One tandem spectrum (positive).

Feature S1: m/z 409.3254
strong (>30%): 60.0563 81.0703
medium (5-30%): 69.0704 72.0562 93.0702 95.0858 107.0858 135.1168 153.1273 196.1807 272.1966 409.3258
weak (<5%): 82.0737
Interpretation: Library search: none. Formula: undetermined. Fragments with one fitting formula: 153.1273 C10H17O+, 107.0858 C8H11+, 95.0858 C7H11+, 93.0702 C7H9+, 81.0703 C6H9+, 69.0704 C5H9+. Eluted at 4.2 min.

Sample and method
Species: Euphorbiaceae
Instrument: Q-Exactive Plus
Study design: A collection of crude ethyl acetate extracts from New Caledonian Euphorbiaceae plant species, profiled by untargeted LC-MS/MS for natural product discovery and molecular networking. Each run is a different plant sample, so there is no designed comparison between conditions.
Preparation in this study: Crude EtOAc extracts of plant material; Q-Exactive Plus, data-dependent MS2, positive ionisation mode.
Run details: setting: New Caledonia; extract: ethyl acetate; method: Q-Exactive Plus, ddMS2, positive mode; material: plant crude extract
Project: New Caledonian Euphorbiaceae part1
Accession: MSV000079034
